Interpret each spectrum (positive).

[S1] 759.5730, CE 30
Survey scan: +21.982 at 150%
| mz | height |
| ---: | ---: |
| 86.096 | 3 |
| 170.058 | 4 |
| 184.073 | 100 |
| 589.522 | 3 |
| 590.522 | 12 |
Lipid PC 34:2 (C42H80NO8P, [M+H]+); chains and positions are not fixed. The selected precursor is its M+1 isotope peak. tR 765 s.

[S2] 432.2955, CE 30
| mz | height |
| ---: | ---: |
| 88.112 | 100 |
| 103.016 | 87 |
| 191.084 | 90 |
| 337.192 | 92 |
Ion formula probably C22H42NO7+. A better scan would help confirm this. Much of the strong signal is not assigned to this ion. The spectrum may be mixed. tR 761 s.

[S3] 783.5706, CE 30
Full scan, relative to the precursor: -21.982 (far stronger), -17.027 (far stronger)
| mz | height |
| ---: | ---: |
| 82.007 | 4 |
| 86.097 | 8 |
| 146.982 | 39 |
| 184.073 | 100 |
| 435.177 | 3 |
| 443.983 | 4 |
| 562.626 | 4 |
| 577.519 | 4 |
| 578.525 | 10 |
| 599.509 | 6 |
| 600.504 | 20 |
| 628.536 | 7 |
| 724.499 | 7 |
Composition C42H82NNaO8P+; not identified further. Likely class: Glycerophospholipids. The selected precursor is its M+1 isotope peak. tR 762 s.

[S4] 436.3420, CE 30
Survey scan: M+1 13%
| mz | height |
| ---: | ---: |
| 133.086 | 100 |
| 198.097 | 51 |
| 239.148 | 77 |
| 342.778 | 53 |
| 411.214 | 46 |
Ion formula probably C26H46NO4+. Much of the strong signal is not assigned to this ion. tR 761 s.

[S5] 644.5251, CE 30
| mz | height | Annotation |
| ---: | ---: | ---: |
| 89.060 | 76 |  |
| 95.085 | 49 | C7H11+ |
| 133.086 | 53 |  |
| 153.809 | 37 |  |
| 177.111 | 35 |  |
| 187.995 | 34 |  |
| 325.274 | 100 | C20H37O3+ |
| 362.653 | 39 |  |
| 366.379 | 36 |  |
| 628.424 | 39 |  |
Ion formula probably C40H70NO5+. The spectrum may be mixed. tR 764 s.

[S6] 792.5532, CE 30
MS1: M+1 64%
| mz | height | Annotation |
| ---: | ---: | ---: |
| 95.086 | 28 | C7H11+ |
| 140.015 | 19 |  |
| 184.074 | 92 | C5H15NO4P+ |
| 367.322 | 37 | C26H41N+• |
| 651.529 | 100 |  |
Composition C45H79NO8P+; not identified further. Likely class: Glycerophospholipids. tR 762 s.

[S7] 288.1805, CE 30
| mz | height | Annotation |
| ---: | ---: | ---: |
| 67.020 | 31 |  |
| 88.076 | 48 | C4H10NO+ |
| 106.086 | 100 | C4H12NO2+ (C10H14O3 lost) |
Composition C14H26NO5+; not identified further. A better scan would help confirm this. The spectrum may be mixed. tR 761 s.

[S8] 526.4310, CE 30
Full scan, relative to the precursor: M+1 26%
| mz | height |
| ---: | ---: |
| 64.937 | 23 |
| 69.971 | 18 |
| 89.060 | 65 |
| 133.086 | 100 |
Ion C27H60NO8+, likely [M+NH4]+ of C27H56O8; structure open. tR 765 s.
Candidates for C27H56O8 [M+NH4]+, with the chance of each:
  CCCCCCCCCCCCCOCCOCCOCCOCCOCCOCCOCCO 10%
  CCCCCCCOCCOCCOCCOCCOCCOCCOCCOCCCCCC 3%
  something else 87%

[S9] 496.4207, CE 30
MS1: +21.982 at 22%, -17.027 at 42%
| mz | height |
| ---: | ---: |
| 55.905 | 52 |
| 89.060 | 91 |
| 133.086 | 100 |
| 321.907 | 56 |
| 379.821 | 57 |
Ion formula probably C26H58NO7+. tR 764 s.
Candidates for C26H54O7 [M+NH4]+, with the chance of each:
  3,6,9,12,15,18-Hexaoxadotriacontan-1-ol, CCCCCCCCCCCCCCOCCOCCOCCOCCOCCOCCO 28%
  something else 72%

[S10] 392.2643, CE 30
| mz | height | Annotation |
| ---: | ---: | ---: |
| 57.070 | 16 | C4H9+ |
| 71.085 | 10 | C5H11+ |
| 88.112 | 9 | C5H14N+ |
| 149.023 | 100 | C8H5O3+ |
| 150.026 | 40 |  |
| 167.034 | 10 | C8H7O4+ |
Ion formula probably C19H38NO7+. Another ion of the same compound would help confirm this. The spectrum may be mixed. tR 763 s.

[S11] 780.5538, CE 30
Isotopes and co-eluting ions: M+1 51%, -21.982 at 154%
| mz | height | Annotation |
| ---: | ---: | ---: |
| 83.085 | 5 | C6H11+ |
| 91.054 | 7 | C7H7+ |
| 93.070 | 7 | C7H9+ |
| 95.086 | 9 | C7H11+ |
| 109.101 | 6 | C8H13+ |
| 119.085 | 5 | C9H11+ |
| 121.101 | 6 | C9H13+ |
| 161.133 | 8 | C12H17+ |
| 184.073 | 63 |  |
| 353.304 | 5 | C22H41O3+ |
| 639.533 | 100 |  |
| 640.542 | 13 | C38H75NO4P+ (C4H5NaO4 lost) |
Ion formula probably C42H80NNaO8P+. Another ion of the same compound would help confirm this. tR 760 s.

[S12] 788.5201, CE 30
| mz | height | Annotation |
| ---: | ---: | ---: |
| 97.100 | 10 | C7H13+ |
| 105.872 | 6 |  |
| 164.008 | 14 |  |
| 184.073 | 100 | C5H15NO4P+ |
| 185.077 | 23 |  |
| 210.794 | 7 |  |
| 647.500 | 22 |  |
Composition C45H75NO8P+; not identified further. Likely class: Glycerophospholipids. A better scan would help confirm this. The spectrum may be mixed. tR 766 s.

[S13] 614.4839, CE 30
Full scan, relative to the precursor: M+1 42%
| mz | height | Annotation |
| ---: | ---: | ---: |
| 89.060 | 100 | C4H9O2+ |
| 89.945 | 30 |  |
| 132.959 | 28 |  |
| 133.086 | 81 | C6H13O3+ |
Tentatively CCCCCCCCCCCCCOCCOCCOCCOCCOCCOCCOCCOCCOCCO or a related isomer (C31H64O10, [M+NH4]+). tR 766 s.
Candidates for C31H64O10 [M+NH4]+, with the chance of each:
  CCCCCCCCCCCCCOCCOCCOCCOCCOCCOCCOCCOCCOCCO 34%
  something else 66%

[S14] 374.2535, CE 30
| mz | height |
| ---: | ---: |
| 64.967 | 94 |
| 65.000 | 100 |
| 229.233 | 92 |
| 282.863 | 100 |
Ion formula probably C19H36NO6+. A better scan would help confirm this. Much of the strong signal is not assigned to this ion. The spectrum may be mixed. tR 763 s.

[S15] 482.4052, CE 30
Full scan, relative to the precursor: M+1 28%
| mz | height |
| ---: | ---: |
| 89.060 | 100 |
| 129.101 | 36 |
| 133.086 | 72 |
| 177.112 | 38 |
Ion C25H56NO7+, likely [M+NH4]+ of C25H52O7; structure open. Likely class: Organooxygen compounds. A better scan would help confirm this. tR 762 s.
Candidates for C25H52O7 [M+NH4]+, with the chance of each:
  CCCCCCCCCCCCCOCCOCCOCCOCCOCCOCCO 22%
  CCCCCCCCCCCC(C)OCCOCCOCCOCCOCCOCCO (in silico) 6%
  something else 72%

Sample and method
Source: Caenorhabditis elegans
Instrument: Thermo Orbitrap ID-X Tribrid
Run details: time: day 1 adult; medium: NGM plates with OP50, 51 mM NaCl; genotype: wild type; method: positive mode lipidomics, C18; material: whole worms (day 1 adults); sample source: C.Elegans tissue
Title: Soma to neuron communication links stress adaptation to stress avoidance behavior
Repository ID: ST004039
